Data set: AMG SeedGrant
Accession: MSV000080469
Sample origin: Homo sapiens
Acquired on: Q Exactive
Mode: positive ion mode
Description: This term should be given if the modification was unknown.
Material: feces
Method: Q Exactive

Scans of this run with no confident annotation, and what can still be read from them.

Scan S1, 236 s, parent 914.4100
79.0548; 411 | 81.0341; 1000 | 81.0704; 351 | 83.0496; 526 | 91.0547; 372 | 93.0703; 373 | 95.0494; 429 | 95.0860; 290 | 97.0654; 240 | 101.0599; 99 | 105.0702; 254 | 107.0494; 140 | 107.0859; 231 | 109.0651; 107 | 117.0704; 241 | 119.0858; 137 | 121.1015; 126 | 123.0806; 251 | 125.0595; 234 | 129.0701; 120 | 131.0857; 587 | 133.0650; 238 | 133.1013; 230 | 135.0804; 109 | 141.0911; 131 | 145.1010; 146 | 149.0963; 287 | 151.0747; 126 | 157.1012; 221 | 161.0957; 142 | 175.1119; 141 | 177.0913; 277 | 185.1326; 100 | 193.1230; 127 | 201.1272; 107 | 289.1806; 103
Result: Fragments with one fitting formula: 157.1012 C12H13+, 149.0963 C10H13O+, 145.1010 C11H13+, 141.0911 C8H13O2+, 135.0804 C9H11O+, 131.0857 C10H11+, 129.0701 C10H9+, 123.0806 C8H11O+, 121.1015 C9H13+, 119.0858 C9H11+, 117.0704 C9H9+, 109.0651 C7H9O+, 107.0859 C8H11+, 107.0494 C7H7O+, 105.0702 C8H9+, 101.0599 C5H9O2+, 97.0654 C6H9O+, 95.0860 C7H11+, 95.0494 C6H7O+, 93.0703 C7H9+, 91.0547 C7H7+, 83.0496 C5H7O+, 81.0704 C6H9+, 81.0341 C5H5O+, 79.0548 C6H7+. Commonly read as 91.0547 (benzyl or tropylium), though other structures fit.

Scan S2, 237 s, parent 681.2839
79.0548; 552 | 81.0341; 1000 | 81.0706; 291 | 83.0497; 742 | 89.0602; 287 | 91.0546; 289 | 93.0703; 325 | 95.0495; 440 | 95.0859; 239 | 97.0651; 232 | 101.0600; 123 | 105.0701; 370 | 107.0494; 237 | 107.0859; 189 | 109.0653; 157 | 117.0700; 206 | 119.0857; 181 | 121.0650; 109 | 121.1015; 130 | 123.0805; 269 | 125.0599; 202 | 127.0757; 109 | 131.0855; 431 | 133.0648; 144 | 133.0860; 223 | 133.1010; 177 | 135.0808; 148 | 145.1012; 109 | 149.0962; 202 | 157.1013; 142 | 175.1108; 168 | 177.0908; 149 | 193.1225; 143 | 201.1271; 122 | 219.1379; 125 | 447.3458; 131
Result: Fragments with one fitting formula: 157.1013 C12H13+, 149.0962 C10H13O+, 145.1012 C11H13+, 135.0808 C9H11O+, 131.0855 C10H11+, 127.0757 C7H11O2+, 125.0599 C7H9O2+, 123.0805 C8H11O+, 121.1015 C9H13+, 121.0650 C8H9O+, 119.0857 C9H11+, 117.0700 C9H9+, 109.0653 C7H9O+, 107.0859 C8H11+, 107.0494 C7H7O+, 105.0701 C8H9+, 101.0600 C5H9O2+, 97.0651 C6H9O+, 95.0859 C7H11+, 95.0495 C6H7O+, 93.0703 C7H9+, 91.0546 C7H7+, 89.0602 C4H9O2+, 83.0497 C5H7O+, 81.0706 C6H9+, 81.0341 C5H5O+, 79.0548 C6H7+. Commonly read as 91.0546 (benzyl or tropylium), 89.0602 (polyethylene glycol unit), though other structures fit.

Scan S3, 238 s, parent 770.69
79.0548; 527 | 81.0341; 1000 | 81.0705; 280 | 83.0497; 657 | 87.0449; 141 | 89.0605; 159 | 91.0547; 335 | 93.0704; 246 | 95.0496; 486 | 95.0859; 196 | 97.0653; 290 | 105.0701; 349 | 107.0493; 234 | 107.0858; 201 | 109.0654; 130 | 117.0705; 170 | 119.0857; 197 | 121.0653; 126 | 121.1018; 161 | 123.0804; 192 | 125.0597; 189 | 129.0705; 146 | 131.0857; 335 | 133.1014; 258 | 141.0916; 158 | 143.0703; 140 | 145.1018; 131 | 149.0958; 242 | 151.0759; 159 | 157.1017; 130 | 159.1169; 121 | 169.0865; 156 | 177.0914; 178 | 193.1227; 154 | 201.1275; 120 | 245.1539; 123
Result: Fragments with one fitting formula: 169.0865 C9H13O3+, 159.1169 C12H15+, 157.1017 C12H13+, 151.0759 C9H11O2+, 145.1018 C11H13+, 143.0703 C7H11O3+, 141.0916 C8H13O2+, 131.0857 C10H11+, 129.0705 C10H9+, 125.0597 C7H9O2+, 123.0804 C8H11O+, 121.1018 C9H13+, 121.0653 C8H9O+, 119.0857 C9H11+, 117.0705 C9H9+, 109.0654 C7H9O+, 107.0858 C8H11+, 107.0493 C7H7O+, 105.0701 C8H9+, 97.0653 C6H9O+, 95.0859 C7H11+, 95.0496 C6H7O+, 93.0704 C7H9+, 91.0547 C7H7+, 89.0605 C4H9O2+, 83.0497 C5H7O+, 81.0705 C6H9+, 81.0341 C5H5O+, 79.0548 C6H7+. Commonly read as 91.0547 (benzyl or tropylium), 89.0605 (polyethylene glycol unit), though other structures fit.

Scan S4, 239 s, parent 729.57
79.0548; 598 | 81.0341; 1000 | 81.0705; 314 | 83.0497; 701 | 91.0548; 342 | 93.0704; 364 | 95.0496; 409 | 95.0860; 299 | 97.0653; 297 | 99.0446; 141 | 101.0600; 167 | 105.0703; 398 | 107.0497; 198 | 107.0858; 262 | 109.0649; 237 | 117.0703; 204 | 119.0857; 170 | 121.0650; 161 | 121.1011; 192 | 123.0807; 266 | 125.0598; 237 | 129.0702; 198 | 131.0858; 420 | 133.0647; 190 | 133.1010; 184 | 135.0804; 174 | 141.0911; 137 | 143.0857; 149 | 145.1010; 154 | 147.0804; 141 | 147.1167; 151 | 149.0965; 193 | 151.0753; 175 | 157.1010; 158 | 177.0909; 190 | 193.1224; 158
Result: Fragments with one fitting formula: 157.1010 C12H13+, 149.0965 C10H13O+, 147.1167 C11H15+, 145.1010 C11H13+, 143.0857 C11H11+, 141.0911 C8H13O2+, 135.0804 C9H11O+, 131.0858 C10H11+, 129.0702 C10H9+, 125.0598 C7H9O2+, 123.0807 C8H11O+, 121.1011 C9H13+, 121.0650 C8H9O+, 119.0857 C9H11+, 117.0703 C9H9+, 109.0649 C7H9O+, 107.0858 C8H11+, 107.0497 C7H7O+, 105.0703 C8H9+, 101.0600 C5H9O2+, 99.0446 C5H7O2+, 97.0653 C6H9O+, 95.0860 C7H11+, 95.0496 C6H7O+, 93.0704 C7H9+, 91.0548 C7H7+, 83.0497 C5H7O+, 81.0705 C6H9+, 81.0341 C5H5O+, 79.0548 C6H7+. Commonly read as 91.0548 (benzyl or tropylium), though other structures fit.

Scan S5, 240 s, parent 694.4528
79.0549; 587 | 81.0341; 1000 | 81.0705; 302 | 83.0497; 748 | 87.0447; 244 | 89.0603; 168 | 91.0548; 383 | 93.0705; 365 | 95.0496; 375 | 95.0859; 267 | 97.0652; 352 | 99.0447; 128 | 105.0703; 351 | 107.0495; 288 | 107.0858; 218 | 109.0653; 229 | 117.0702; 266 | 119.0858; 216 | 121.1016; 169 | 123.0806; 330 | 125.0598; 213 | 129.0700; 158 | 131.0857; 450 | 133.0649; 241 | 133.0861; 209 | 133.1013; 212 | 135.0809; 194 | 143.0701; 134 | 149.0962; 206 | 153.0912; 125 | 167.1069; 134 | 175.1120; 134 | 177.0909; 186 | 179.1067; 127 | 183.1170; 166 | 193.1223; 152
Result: Fragments with one fitting formula: 149.0962 C10H13O+, 135.0809 C9H11O+, 131.0857 C10H11+, 129.0700 C10H9+, 125.0598 C7H9O2+, 123.0806 C8H11O+, 121.1016 C9H13+, 119.0858 C9H11+, 117.0702 C9H9+, 109.0653 C7H9O+, 107.0858 C8H11+, 107.0495 C7H7O+, 105.0703 C8H9+, 99.0447 C5H7O2+, 97.0652 C6H9O+, 95.0859 C7H11+, 95.0496 C6H7O+, 93.0705 C7H9+, 91.0548 C7H7+, 89.0603 C4H9O2+, 87.0447 C4H7O2+, 83.0497 C5H7O+, 81.0705 C6H9+, 81.0341 C5H5O+, 79.0549 C6H7+. Commonly read as 91.0548 (benzyl or tropylium), 89.0603 (polyethylene glycol unit), though other structures fit.

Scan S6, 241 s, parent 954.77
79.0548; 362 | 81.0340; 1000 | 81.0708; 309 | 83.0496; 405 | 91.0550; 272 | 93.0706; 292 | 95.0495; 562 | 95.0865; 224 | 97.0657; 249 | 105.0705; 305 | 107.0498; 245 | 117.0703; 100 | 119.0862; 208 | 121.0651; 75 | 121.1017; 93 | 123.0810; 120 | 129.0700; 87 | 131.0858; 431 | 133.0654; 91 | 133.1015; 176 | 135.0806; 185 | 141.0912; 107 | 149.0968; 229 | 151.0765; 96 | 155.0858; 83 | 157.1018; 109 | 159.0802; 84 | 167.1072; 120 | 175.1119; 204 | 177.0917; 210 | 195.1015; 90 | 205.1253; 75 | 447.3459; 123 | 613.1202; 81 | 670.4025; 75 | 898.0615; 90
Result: Fragments with one fitting formula: 167.1072 C10H15O2+, 157.1018 C12H13+, 155.0858 C12H11+, 149.0968 C10H13O+, 141.0912 C8H13O2+, 135.0806 C9H11O+, 131.0858 C10H11+, 129.0700 C10H9+, 123.0810 C8H11O+, 121.1017 C9H13+, 121.0651 C8H9O+, 119.0862 C9H11+, 117.0703 C9H9+, 107.0498 C7H7O+, 105.0705 C8H9+, 95.0495 C6H7O+, 93.0706 C7H9+, 83.0496 C5H7O+, 81.0340 C5H5O+, 79.0548 C6H7+.

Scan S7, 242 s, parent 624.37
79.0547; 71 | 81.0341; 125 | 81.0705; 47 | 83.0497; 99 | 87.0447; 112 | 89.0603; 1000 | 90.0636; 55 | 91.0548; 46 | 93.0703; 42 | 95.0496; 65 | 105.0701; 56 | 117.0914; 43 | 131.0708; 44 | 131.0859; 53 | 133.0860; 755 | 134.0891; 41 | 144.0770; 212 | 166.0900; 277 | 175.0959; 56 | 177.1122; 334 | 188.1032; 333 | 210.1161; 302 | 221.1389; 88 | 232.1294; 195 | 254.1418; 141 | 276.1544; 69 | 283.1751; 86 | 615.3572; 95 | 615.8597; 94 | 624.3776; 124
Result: Fragments with one fitting formula: 144.0770 C5H10N3O2+, 131.0859 C10H11+, 105.0701 C8H9+, 95.0496 C6H7O+, 89.0603 C4H9O2+, 87.0447 C4H7O2+, 83.0497 C5H7O+, 81.0341 C5H5O+, 79.0547 C6H7+. Commonly read as 89.0603 (polyethylene glycol unit), though other structures fit.

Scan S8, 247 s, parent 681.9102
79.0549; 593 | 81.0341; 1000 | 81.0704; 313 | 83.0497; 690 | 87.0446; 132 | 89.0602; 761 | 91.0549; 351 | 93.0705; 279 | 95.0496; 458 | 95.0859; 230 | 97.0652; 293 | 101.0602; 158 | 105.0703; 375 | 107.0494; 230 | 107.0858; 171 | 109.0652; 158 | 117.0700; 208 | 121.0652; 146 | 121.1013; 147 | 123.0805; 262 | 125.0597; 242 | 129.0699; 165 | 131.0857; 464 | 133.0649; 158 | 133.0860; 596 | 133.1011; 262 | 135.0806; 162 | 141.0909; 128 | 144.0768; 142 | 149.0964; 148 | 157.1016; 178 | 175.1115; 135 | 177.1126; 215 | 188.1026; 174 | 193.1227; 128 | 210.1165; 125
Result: Fragments with one fitting formula: 157.1016 C12H13+, 149.0964 C10H13O+, 144.0768 C5H10N3O2+, 141.0909 C8H13O2+, 135.0806 C9H11O+, 131.0857 C10H11+, 129.0699 C10H9+, 125.0597 C7H9O2+, 123.0805 C8H11O+, 121.1013 C9H13+, 121.0652 C8H9O+, 117.0700 C9H9+, 109.0652 C7H9O+, 107.0858 C8H11+, 107.0494 C7H7O+, 105.0703 C8H9+, 101.0602 C5H9O2+, 97.0652 C6H9O+, 95.0859 C7H11+, 95.0496 C6H7O+, 93.0705 C7H9+, 91.0549 C7H7+, 89.0602 C4H9O2+, 87.0446 C4H7O2+, 83.0497 C5H7O+, 81.0704 C6H9+, 81.0341 C5H5O+, 79.0549 C6H7+. Commonly read as 91.0549 (benzyl or tropylium), 89.0602 (polyethylene glycol unit), though other structures fit.

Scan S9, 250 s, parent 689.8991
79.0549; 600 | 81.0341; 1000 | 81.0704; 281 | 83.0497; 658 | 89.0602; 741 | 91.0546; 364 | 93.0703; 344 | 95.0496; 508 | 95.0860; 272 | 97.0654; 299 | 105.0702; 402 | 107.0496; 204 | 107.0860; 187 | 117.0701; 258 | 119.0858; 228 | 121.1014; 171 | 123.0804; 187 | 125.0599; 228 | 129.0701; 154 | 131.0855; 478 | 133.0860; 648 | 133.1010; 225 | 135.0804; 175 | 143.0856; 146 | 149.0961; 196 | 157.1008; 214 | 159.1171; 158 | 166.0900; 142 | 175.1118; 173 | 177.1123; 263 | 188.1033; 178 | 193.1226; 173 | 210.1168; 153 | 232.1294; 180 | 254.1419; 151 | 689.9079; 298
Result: Fragments with one fitting formula: 159.1171 C12H15+, 157.1008 C12H13+, 149.0961 C10H13O+, 143.0856 C11H11+, 135.0804 C9H11O+, 131.0855 C10H11+, 129.0701 C10H9+, 125.0599 C7H9O2+, 123.0804 C8H11O+, 121.1014 C9H13+, 119.0858 C9H11+, 117.0701 C9H9+, 107.0860 C8H11+, 107.0496 C7H7O+, 105.0702 C8H9+, 97.0654 C6H9O+, 95.0860 C7H11+, 95.0496 C6H7O+, 93.0703 C7H9+, 91.0546 C7H7+, 89.0602 C4H9O2+, 83.0497 C5H7O+, 81.0704 C6H9+, 81.0341 C5H5O+, 79.0549 C6H7+. Commonly read as 91.0546 (benzyl or tropylium), 89.0602 (polyethylene glycol unit), though other structures fit.

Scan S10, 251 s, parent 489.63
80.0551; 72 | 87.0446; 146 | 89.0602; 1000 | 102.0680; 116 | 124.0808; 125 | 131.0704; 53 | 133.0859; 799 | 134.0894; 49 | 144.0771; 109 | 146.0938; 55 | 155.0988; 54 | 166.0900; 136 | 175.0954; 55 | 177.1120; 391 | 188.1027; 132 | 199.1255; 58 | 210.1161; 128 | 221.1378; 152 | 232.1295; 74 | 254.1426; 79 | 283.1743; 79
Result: Fragments with one fitting formula: 131.0704 C6H11O3+, 89.0602 C4H9O2+, 87.0446 C4H7O2+. Commonly read as 89.0602 (polyethylene glycol unit), though other structures fit.

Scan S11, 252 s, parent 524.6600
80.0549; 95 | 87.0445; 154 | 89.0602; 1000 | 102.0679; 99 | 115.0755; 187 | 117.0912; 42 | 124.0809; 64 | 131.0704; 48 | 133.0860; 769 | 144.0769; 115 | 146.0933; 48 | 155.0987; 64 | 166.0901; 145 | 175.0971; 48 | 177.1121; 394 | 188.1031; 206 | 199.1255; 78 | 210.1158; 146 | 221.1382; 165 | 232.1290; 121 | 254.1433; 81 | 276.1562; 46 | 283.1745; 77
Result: Fragments with one fitting formula: 144.0769 C5H10N3O2+, 115.0755 C6H11O2+, 89.0602 C4H9O2+, 87.0445 C4H7O2+. Commonly read as 89.0602 (polyethylene glycol unit), though other structures fit.

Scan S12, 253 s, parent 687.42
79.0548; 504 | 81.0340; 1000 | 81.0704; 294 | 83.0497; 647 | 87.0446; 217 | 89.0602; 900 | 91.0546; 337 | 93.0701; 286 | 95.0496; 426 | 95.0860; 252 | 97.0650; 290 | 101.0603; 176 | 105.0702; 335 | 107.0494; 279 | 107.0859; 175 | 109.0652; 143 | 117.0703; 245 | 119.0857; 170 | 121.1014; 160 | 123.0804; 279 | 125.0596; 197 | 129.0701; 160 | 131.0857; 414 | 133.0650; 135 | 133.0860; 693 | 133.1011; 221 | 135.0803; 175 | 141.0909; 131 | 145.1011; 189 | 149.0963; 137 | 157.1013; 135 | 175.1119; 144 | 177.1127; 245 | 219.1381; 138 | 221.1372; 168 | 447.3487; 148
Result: Fragments with one fitting formula: 157.1013 C12H13+, 149.0963 C10H13O+, 145.1011 C11H13+, 141.0909 C8H13O2+, 135.0803 C9H11O+, 131.0857 C10H11+, 129.0701 C10H9+, 125.0596 C7H9O2+, 123.0804 C8H11O+, 121.1014 C9H13+, 119.0857 C9H11+, 117.0703 C9H9+, 109.0652 C7H9O+, 107.0859 C8H11+, 107.0494 C7H7O+, 105.0702 C8H9+, 101.0603 C5H9O2+, 97.0650 C6H9O+, 95.0860 C7H11+, 95.0496 C6H7O+, 93.0701 C7H9+, 91.0546 C7H7+, 89.0602 C4H9O2+, 87.0446 C4H7O2+, 83.0497 C5H7O+, 81.0704 C6H9+, 81.0340 C5H5O+, 79.0548 C6H7+. Commonly read as 91.0546 (benzyl or tropylium), 89.0602 (polyethylene glycol unit), though other structures fit.

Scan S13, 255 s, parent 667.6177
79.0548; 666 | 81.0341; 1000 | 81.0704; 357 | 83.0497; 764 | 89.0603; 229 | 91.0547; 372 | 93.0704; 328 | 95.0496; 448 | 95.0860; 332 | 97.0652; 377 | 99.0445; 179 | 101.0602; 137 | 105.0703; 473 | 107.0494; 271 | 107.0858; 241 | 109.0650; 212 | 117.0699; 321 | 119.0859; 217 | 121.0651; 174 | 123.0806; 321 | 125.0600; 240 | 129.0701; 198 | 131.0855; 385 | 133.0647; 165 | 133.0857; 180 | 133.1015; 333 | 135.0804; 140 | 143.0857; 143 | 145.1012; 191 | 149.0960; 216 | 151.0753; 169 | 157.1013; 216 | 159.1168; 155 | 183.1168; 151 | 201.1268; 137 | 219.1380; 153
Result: Fragments with one fitting formula: 159.1168 C12H15+, 157.1013 C12H13+, 149.0960 C10H13O+, 145.1012 C11H13+, 143.0857 C11H11+, 135.0804 C9H11O+, 131.0855 C10H11+, 129.0701 C10H9+, 125.0600 C7H9O2+, 123.0806 C8H11O+, 121.0651 C8H9O+, 119.0859 C9H11+, 117.0699 C9H9+, 109.0650 C7H9O+, 107.0858 C8H11+, 107.0494 C7H7O+, 105.0703 C8H9+, 101.0602 C5H9O2+, 99.0445 C5H7O2+, 97.0652 C6H9O+, 95.0860 C7H11+, 95.0496 C6H7O+, 93.0704 C7H9+, 91.0547 C7H7+, 89.0603 C4H9O2+, 83.0497 C5H7O+, 81.0704 C6H9+, 81.0341 C5H5O+, 79.0548 C6H7+. Commonly read as 91.0547 (benzyl or tropylium), 89.0603 (polyethylene glycol unit), though other structures fit.

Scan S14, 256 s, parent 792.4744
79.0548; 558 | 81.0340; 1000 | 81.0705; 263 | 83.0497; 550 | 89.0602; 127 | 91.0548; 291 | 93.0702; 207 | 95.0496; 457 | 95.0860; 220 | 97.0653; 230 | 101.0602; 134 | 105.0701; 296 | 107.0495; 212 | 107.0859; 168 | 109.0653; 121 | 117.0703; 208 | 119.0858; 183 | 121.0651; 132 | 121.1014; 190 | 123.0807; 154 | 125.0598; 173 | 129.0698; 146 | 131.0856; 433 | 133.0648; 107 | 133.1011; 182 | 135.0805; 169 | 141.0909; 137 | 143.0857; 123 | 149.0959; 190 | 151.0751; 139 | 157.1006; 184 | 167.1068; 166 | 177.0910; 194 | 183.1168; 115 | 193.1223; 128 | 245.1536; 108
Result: Fragments with one fitting formula: 143.0857 C11H11+, 141.0909 C8H13O2+, 135.0805 C9H11O+, 131.0856 C10H11+, 129.0698 C10H9+, 125.0598 C7H9O2+, 123.0807 C8H11O+, 121.1014 C9H13+, 121.0651 C8H9O+, 119.0858 C9H11+, 117.0703 C9H9+, 109.0653 C7H9O+, 107.0859 C8H11+, 107.0495 C7H7O+, 105.0701 C8H9+, 101.0602 C5H9O2+, 97.0653 C6H9O+, 95.0860 C7H11+, 95.0496 C6H7O+, 93.0702 C7H9+, 91.0548 C7H7+, 89.0602 C4H9O2+, 83.0497 C5H7O+, 81.0705 C6H9+, 81.0340 C5H5O+, 79.0548 C6H7+. Commonly read as 91.0548 (benzyl or tropylium), though other structures fit.

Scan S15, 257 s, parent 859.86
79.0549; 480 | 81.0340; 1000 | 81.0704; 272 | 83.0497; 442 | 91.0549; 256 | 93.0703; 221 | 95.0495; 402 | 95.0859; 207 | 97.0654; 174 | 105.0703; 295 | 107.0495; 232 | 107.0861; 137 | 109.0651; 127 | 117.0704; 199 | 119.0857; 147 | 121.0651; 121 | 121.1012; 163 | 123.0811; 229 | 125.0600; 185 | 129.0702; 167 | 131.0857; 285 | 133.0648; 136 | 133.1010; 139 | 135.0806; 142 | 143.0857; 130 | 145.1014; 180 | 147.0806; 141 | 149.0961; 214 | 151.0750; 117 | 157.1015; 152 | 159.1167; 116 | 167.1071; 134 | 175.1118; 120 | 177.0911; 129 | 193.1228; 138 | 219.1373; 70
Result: Fragments with one fitting formula: 167.1071 C10H15O2+, 159.1167 C12H15+, 157.1015 C12H13+, 149.0961 C10H13O+, 145.1014 C11H13+, 143.0857 C11H11+, 135.0806 C9H11O+, 131.0857 C10H11+, 129.0702 C10H9+, 125.0600 C7H9O2+, 123.0811 C8H11O+, 121.1012 C9H13+, 121.0651 C8H9O+, 119.0857 C9H11+, 117.0704 C9H9+, 109.0651 C7H9O+, 107.0861 C8H11+, 107.0495 C7H7O+, 105.0703 C8H9+, 97.0654 C6H9O+, 95.0859 C7H11+, 95.0495 C6H7O+, 93.0703 C7H9+, 91.0549 C7H7+, 83.0497 C5H7O+, 81.0704 C6H9+, 81.0340 C5H5O+, 79.0549 C6H7+. Commonly read as 91.0549 (benzyl or tropylium), though other structures fit.

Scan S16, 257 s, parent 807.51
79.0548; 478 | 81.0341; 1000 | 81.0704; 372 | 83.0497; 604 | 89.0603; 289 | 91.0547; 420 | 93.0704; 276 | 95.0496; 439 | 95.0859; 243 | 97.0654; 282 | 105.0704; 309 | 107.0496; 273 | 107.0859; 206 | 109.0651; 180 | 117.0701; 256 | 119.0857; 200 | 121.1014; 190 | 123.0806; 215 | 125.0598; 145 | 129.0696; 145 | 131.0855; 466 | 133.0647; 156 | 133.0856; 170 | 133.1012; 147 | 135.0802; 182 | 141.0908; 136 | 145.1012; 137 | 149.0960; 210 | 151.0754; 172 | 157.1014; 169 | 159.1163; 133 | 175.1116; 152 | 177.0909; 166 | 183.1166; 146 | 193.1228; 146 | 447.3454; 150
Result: Fragments with one fitting formula: 159.1163 C12H15+, 157.1014 C12H13+, 149.0960 C10H13O+, 145.1012 C11H13+, 131.0855 C10H11+, 129.0696 C10H9+, 125.0598 C7H9O2+, 123.0806 C8H11O+, 121.1014 C9H13+, 119.0857 C9H11+, 117.0701 C9H9+, 109.0651 C7H9O+, 107.0859 C8H11+, 107.0496 C7H7O+, 105.0704 C8H9+, 97.0654 C6H9O+, 95.0859 C7H11+, 95.0496 C6H7O+, 93.0704 C7H9+, 91.0547 C7H7+, 89.0603 C4H9O2+, 83.0497 C5H7O+, 81.0704 C6H9+, 81.0341 C5H5O+, 79.0548 C6H7+. Commonly read as 91.0547 (benzyl or tropylium), 89.0603 (polyethylene glycol unit), though other structures fit.
